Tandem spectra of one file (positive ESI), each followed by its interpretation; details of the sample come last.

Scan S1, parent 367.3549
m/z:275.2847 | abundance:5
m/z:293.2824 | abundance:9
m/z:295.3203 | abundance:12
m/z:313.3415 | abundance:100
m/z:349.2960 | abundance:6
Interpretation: Best ion formula, uncertain: C24H47O2+. This scan alone may not settle the call. Much of the strong signal is not assigned to this ion. tR 2967 s.

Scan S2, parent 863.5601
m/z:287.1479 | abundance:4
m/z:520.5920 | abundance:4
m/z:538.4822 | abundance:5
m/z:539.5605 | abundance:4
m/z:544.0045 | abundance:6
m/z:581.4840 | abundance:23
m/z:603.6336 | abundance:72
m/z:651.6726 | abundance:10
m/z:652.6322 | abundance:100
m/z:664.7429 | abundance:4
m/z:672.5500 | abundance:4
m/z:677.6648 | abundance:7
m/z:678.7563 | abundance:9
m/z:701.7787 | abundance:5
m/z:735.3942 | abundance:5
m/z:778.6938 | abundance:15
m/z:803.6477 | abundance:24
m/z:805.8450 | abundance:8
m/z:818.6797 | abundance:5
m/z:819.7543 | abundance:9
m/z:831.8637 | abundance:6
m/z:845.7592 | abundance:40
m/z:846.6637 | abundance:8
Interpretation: Best ion formula, uncertain: C45H84O13P+. This scan alone may not settle the call. tR 2968 s.

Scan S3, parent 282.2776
m/z:95.0853 | abundance:7 | annotation:C7H11+
m/z:97.0645 | abundance:3 | annotation:C6H9O+
m/z:97.1009 | abundance:12 | annotation:C7H13+
m/z:100.0755 | abundance:5 | annotation:C5H10NO+
m/z:107.0854 | abundance:3 | annotation:C8H11+
m/z:109.1010 | abundance:7 | annotation:C8H13+
m/z:111.0804 | abundance:5 | annotation:C7H11O+
m/z:111.1167 | abundance:10 | annotation:C8H15+
m/z:114.0913 | abundance:10 | annotation:C6H12NO+
m/z:121.1011 | abundance:7 | annotation:C9H13+
m/z:123.1167 | abundance:4 | annotation:C9H15+
m/z:125.0961 | abundance:4 | annotation:C8H13O+
m/z:125.1325 | abundance:3 | annotation:C9H17+
m/z:128.1069 | abundance:8 | annotation:C7H14NO+
m/z:135.1168 | abundance:10 | annotation:C10H15+
m/z:137.1325 | abundance:3 | annotation:C10H17+
m/z:139.1117 | abundance:4 | annotation:C9H15O+
m/z:142.1227 | abundance:6 | annotation:C8H16NO+
m/z:149.1325 | abundance:10 | annotation:C11H17+
m/z:151.1480 | abundance:3 | annotation:C11H19+
m/z:153.1275 | abundance:3 | annotation:C10H17O+
m/z:156.1383 | abundance:5 | annotation:C9H18NO+
m/z:163.1482 | abundance:7
m/z:165.1638 | abundance:3 | annotation:C12H21+
m/z:167.1429 | abundance:2 | annotation:C11H19O+
m/z:170.1539 | abundance:4 | annotation:C10H20NO+
m/z:177.1638 | abundance:4
m/z:181.1588 | abundance:2 | annotation:C12H21O+
m/z:184.1696 | abundance:3 | annotation:C11H22NO+
m/z:191.1795 | abundance:4
m/z:198.1852 | abundance:3 | annotation:C12H24NO+
m/z:212.2009 | abundance:3 | annotation:C13H26NO+
m/z:226.2168 | abundance:3 | annotation:C14H28NO+
m/z:247.2421 | abundance:33 | annotation:C18H31+
m/z:265.2526 | abundance:31 | annotation:C18H33O+
m/z:282.2790 | abundance:100 | annotation:precursor
Interpretation: A weak lead: FA 18:1 amide, C18H35NO, [M+H]+. (p = 0.61). tR 2969 s.

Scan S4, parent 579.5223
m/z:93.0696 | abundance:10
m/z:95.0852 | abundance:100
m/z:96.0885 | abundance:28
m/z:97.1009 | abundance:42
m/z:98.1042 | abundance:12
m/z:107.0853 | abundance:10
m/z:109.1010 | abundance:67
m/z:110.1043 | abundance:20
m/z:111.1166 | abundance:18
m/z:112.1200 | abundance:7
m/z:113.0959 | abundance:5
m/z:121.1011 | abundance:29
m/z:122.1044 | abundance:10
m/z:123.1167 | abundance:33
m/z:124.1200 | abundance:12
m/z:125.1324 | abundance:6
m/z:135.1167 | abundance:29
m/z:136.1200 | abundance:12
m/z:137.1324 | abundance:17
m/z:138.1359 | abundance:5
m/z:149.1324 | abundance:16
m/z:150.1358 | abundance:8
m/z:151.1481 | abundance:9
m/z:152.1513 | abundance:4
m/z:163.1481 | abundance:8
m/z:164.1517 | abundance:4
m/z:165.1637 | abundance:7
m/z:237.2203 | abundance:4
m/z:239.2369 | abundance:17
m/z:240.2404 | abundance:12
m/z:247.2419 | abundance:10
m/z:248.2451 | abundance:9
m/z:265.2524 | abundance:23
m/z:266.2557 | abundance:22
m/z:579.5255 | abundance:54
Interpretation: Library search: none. Tentative formulas, best first: C39H67N2O+, score 0.14. By mass alone: 165.1637 C12H21+, 163.1481 C12H19+, 151.1481 C11H19+, 149.1324 C11H17+, 137.1324 C10H17+, 135.1167 C10H15+, 125.1324 C9H17+, 123.1167 C9H15+, 121.1011 C9H13+, 111.1166 C8H15+, 109.1010 C8H13+, 107.0853 C8H11+, 97.1009 C7H13+, 95.0852 C7H11+, 93.0696 C7H9+. tR 2971 s.

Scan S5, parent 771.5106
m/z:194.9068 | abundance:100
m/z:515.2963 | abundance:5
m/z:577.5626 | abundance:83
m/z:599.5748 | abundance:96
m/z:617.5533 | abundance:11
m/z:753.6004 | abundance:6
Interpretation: Best ion formula, uncertain: C42H76O10P+. This scan alone may not settle the call. Much of the strong signal is not assigned to this ion. tR 2975 s.

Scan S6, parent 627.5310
m/z:91.0539 | abundance:16 | annotation:C7H7+
m/z:93.0696 | abundance:11 | annotation:C7H9+
m/z:95.0852 | abundance:26 | annotation:C7H11+
m/z:97.1009 | abundance:10 | annotation:C7H13+
m/z:105.0696 | abundance:14 | annotation:C8H9+
m/z:107.0853 | abundance:8 | annotation:C8H11+
m/z:109.1010 | abundance:16 | annotation:C8H13+
m/z:111.1166 | abundance:5 | annotation:C8H15+
m/z:117.0697 | abundance:7 | annotation:C9H9+
m/z:119.0854 | abundance:21 | annotation:C9H11+
m/z:121.1011 | abundance:10 | annotation:C9H13+
m/z:123.1166 | abundance:10 | annotation:C9H15+
m/z:131.0855 | abundance:9 | annotation:C10H11+
m/z:133.1011 | abundance:16 | annotation:C10H13+
m/z:135.1167 | abundance:5 | annotation:C10H15+
m/z:137.1324 | abundance:5 | annotation:C10H17+
m/z:145.1012 | abundance:5 | annotation:C11H13+
m/z:147.1168 | abundance:9 | annotation:C11H15+
m/z:157.1011 | abundance:5 | annotation:C12H13+
m/z:161.1324 | abundance:5 | annotation:C12H17+
m/z:171.1167 | abundance:5 | annotation:C13H15+
m/z:203.1792 | abundance:19 | annotation:C15H23+
m/z:267.2682 | abundance:6 | annotation:C18H35O+
m/z:269.2266 | abundance:6 | annotation:C20H29+
m/z:341.3045 | abundance:100 | annotation:C21H41O3+
m/z:395.3152 | abundance:11 | annotation:C24H43O4+
m/z:627.5339 | abundance:39 | annotation:precursor
Interpretation: Best ion formula, uncertain: C41H71O4+. tR 2978 s.

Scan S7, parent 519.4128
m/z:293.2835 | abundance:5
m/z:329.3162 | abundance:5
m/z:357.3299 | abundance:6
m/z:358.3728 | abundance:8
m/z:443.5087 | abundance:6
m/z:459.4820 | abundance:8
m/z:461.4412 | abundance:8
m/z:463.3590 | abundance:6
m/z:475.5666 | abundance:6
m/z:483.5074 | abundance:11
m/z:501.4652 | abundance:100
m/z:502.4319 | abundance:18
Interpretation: Best ion formula, uncertain: C31H55N2O4+. This scan alone may not settle the call. tR 2980 s.

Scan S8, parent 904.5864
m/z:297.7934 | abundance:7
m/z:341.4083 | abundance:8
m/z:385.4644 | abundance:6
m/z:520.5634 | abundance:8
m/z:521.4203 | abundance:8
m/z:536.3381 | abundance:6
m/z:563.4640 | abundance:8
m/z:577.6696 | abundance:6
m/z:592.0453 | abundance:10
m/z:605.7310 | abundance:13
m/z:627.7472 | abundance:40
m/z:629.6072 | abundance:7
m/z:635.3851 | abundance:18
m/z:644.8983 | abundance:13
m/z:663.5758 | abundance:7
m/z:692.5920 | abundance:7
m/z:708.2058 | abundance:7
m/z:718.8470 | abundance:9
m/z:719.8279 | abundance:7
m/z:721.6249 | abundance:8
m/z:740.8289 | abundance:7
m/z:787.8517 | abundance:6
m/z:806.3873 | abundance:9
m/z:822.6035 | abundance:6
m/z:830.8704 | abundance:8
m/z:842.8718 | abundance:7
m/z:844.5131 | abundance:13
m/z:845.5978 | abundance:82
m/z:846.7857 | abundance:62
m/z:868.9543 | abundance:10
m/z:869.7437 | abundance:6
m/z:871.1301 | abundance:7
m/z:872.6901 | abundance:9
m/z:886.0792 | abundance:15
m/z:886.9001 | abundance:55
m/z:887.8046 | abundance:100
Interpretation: Best ion formula, uncertain: C47H87NO13P+. tR 2981 s.

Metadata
Sample origin: Homo sapiens
Mass spectrometer: LTQ Orbitrap Velos
Study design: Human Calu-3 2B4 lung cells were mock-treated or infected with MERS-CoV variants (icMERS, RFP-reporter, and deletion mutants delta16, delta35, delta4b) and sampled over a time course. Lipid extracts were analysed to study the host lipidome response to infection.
Method: lipidomics, positive mode
Time: 7 hours
Material: Calu-3 2B4 cells
Treatment: MERS-CoV delta35 mutant infection
Dataset: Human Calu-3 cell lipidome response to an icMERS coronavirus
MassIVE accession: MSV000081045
